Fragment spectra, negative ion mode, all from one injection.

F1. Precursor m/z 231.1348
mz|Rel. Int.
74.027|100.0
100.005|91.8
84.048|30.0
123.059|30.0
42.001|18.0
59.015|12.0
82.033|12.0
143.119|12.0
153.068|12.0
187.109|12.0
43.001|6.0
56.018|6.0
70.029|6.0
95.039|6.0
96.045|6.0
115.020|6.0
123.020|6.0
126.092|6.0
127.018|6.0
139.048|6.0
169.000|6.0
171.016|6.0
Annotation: Best ion formula, uncertain: C10H19N2O4-. A better scan would help confirm this. Much of the strong signal is not assigned to this ion. The spectrum may be mixed. Elutes at 244 s.

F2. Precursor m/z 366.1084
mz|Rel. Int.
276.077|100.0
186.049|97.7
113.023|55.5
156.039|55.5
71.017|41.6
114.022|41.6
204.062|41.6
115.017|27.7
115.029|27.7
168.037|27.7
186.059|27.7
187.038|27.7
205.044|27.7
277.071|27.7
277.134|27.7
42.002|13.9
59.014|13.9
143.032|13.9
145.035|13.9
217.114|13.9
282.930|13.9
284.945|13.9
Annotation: Losses from the precursor: C12H20O10 to 42.002. Fragments with one fitting formula: 59.014 C2H3O2-. Elutes at 244 s.

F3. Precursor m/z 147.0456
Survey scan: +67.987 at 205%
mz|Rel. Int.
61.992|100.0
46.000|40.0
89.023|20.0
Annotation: Best ion formula, uncertain: C9H7O2-. A better scan would help confirm this. Much of the strong signal is not assigned to this ion. Elutes at 245 s.

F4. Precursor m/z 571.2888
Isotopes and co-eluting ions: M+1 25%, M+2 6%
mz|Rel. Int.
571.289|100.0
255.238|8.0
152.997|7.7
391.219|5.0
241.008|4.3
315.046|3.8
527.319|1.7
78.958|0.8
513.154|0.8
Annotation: Peaks explained: 315.046 C9H16O10P-, 152.997 C3H6O5P-. Ion formula C25H48O12P-; adduct and structure open. Likely class: Glycerophospholipids. Estimated probability 1.00. Elutes at 245 s.

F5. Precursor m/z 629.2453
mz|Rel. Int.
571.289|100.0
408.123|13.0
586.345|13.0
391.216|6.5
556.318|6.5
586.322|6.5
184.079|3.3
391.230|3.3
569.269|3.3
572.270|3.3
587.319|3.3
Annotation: Best ion formula, uncertain: C27H47ClO12P-. This ion alone may not settle the call. Much of the strong signal is not assigned to this ion. Elutes at 245 s.

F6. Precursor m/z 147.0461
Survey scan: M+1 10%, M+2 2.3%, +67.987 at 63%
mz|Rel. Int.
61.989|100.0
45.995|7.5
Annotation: Best ion formula, uncertain: C9H7O2-. Much of the strong signal is not assigned to this ion. Elutes at 245 s.

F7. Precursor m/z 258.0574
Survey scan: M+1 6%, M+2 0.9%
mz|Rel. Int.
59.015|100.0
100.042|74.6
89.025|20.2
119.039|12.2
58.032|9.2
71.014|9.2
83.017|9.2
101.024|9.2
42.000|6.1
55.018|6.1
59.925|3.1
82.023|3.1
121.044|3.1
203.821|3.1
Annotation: Fragments with one fitting formula: 100.042 C4H6NO2-, 71.014 C3H3O2-, 59.015 C2H3O2-, 55.018 C3H3O-. Elutes at 247 s.

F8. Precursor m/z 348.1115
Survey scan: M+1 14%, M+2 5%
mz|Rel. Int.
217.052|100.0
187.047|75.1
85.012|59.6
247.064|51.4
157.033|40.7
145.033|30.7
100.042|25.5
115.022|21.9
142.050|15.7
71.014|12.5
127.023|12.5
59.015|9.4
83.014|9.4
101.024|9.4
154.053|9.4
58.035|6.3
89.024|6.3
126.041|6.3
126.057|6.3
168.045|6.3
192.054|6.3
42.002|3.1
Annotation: Tentative formulas, best first: C14H22NO7S- (score 0.67, explains 94%). Top candidate: [M-H]- of C14H23NO7S. Assuming C14H22NO7S-: fragment formulas: 157.033 C7H9O2S-, 85.012 C4H5S-. Losses from the precursor: C8H13NO5 to 145.033. Elutes at 247 s.

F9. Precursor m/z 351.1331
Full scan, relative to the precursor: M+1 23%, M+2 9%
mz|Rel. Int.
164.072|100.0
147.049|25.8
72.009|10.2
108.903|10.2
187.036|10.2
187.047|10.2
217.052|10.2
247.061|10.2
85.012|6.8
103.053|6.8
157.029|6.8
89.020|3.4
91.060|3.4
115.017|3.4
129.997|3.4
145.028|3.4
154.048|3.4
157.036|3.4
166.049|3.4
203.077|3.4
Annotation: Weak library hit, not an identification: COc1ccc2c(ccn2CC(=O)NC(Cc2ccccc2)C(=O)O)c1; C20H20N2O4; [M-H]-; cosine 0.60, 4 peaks. Tentative formulas, best first: C18H18F3N2O2- (score 0.24, explains 87%). Fragments with one fitting formula: 72.009 C2H2NO2-. Elutes at 247 s.

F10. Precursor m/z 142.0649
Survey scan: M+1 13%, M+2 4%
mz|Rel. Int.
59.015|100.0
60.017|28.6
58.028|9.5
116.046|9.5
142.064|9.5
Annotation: Best ion formula, uncertain: C10H8N-. May be an in-source fragment. Much of the strong signal is not assigned to this ion. Elutes at 248 s.

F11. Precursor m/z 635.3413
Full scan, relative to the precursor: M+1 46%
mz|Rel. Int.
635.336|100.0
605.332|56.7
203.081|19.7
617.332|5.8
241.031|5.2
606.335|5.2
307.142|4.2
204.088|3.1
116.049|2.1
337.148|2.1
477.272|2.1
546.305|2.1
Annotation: Tentative formulas, best first: C36H45F2N4O4- (score 0.79, explains 100%). Top candidate: [M-H]- of C36H46F2N4O4. Assuming C36H45F2N4O4-: fragment formulas: 617.332 C36H43F2N4O3-, 605.332 C35H43F2N4O3-, 203.081 C11H11N2O2-. Losses from the precursor: H2O to 617.332, CH2O to 605.332. Elutes at 248 s.

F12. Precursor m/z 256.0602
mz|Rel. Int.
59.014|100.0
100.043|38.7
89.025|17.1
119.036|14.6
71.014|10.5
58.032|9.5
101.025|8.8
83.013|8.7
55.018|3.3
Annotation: Fragments: 119.036 C4H7O4-, 89.025 C3H5O3-, 71.014 C3H3O2-, 59.014 C2H3O2-. Ion C8H15ClNO6-, likely [M+Cl]- of C8H15NO6; structure open. Likely class: Organooxygen compounds. Estimated probability 0.73. Elutes at 248 s.

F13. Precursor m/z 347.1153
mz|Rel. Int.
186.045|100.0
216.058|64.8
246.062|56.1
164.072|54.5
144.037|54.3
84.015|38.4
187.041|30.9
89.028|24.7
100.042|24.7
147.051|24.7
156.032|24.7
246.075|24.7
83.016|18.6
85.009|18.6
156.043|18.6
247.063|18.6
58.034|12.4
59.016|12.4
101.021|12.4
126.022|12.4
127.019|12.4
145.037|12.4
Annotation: Losses from the precursor: C8H13NO5 to 144.037. Fragments with one fitting formula: 100.042 C4H6NO2-. Elutes at 248 s.

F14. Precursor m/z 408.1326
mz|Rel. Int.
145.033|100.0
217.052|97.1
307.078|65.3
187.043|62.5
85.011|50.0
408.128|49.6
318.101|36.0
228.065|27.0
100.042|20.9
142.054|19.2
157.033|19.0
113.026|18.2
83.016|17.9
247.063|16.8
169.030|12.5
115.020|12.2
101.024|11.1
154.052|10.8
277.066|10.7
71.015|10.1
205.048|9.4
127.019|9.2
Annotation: Fragments with one fitting formula: 100.042 C4H6NO2-, 71.015 C3H3O2-. Elutes at 248 s.

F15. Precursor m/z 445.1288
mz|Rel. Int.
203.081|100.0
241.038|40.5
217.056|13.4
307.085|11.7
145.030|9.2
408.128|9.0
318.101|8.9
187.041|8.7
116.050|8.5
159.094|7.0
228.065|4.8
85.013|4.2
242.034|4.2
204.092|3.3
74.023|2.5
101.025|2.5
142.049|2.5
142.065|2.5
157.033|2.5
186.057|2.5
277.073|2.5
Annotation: Tentative formulas, best first: C18H25N2O9S- (score 0.18, explains 95%). Elutes at 248 s.

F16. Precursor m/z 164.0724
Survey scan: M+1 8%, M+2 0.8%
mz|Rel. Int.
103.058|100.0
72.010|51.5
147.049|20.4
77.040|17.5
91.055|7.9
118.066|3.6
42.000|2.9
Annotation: Assigned ions: 91.055 C7H7-, 77.040 C6H5-, 72.010 C2H2NO2-. Ion formula C9H10NO2-; adduct and structure open. Much of the strong signal is not assigned to this ion. Elutes at 249 s.

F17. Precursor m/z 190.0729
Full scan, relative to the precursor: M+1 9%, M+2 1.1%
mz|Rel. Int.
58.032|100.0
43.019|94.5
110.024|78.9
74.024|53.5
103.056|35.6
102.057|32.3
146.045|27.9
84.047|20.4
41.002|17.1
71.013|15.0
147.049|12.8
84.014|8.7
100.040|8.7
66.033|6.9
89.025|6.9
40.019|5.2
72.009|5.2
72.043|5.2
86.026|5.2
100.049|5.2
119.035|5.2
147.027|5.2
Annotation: Fragments: 146.045 C5H8NO4-, 110.024 C5H4NO2-, 102.057 C4H8NO2-, 84.047 C4H6NO-, 74.024 C2H4NO2-, 43.019 C2H3O-. Ion C7H12NO5-, likely [M-H]- of C7H13NO5; structure open. Estimated probability 0.77. Elutes at 249 s.
Structure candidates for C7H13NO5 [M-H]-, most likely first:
0.21 N-lactoylthreonine, CC(O)C(=O)NC(C(=O)O)C(C)O
0.79 not listed

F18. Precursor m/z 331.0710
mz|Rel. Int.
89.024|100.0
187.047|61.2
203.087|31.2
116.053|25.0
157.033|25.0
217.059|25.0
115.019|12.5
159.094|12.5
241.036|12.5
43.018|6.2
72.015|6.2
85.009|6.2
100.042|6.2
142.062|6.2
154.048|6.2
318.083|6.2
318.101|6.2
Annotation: Tentative formulas, best first: C11H15N4O6S- (score 0.20, explains 86%). Fragments with one fitting formula: 100.042 C4H6NO2-, 89.024 C3H5O3-, 43.018 C2H3O-. Elutes at 249 s.

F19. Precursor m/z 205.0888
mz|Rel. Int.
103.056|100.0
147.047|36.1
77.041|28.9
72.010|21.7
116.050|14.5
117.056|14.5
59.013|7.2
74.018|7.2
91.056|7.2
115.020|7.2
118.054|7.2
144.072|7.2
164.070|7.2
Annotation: Tentative formulas, best first: C9H17O3S- (score 0.25, explains 63%). Fragments with one fitting formula: 59.013 C2H3O2-. The spectrum may be mixed. Elutes at 250 s.

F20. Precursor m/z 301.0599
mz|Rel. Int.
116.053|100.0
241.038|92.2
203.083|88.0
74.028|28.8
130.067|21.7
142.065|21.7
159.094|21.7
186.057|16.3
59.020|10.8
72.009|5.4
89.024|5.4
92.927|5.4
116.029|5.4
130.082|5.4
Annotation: Losses from the precursor: C2H4O2 to 241.038, H3PO4 to 203.083. Fragments with one fitting formula: 89.024 C3H5O3-, 72.009 C2H2NO2-. Elutes at 250 s.

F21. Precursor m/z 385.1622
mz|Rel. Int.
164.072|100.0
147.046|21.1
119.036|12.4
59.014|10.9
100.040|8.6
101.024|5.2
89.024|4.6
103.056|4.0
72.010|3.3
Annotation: Fragments: 164.072 C9H10NO2-, 147.046 C9H7O2-, 119.036 C4H7O4-, 59.014 C2H3O2-. Best ion formula, uncertain: C17H25N2O8-. Estimated probability 0.59. Elutes at 250 s.

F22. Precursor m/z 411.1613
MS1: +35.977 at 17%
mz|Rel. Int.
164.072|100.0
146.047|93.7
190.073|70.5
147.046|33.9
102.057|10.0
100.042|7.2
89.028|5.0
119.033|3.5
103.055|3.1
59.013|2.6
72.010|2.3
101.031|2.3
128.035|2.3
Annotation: Fragments with one fitting formula: 102.057 C4H8NO2-, 100.042 C4H6NO2-. Elutes at 250 s.

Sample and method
Sample origin: Homo sapiens
Instrument: ABI Sciex 6600 TripleTOF
Genotype: circLARP2 knockout
Material: Cultured cells
Strain: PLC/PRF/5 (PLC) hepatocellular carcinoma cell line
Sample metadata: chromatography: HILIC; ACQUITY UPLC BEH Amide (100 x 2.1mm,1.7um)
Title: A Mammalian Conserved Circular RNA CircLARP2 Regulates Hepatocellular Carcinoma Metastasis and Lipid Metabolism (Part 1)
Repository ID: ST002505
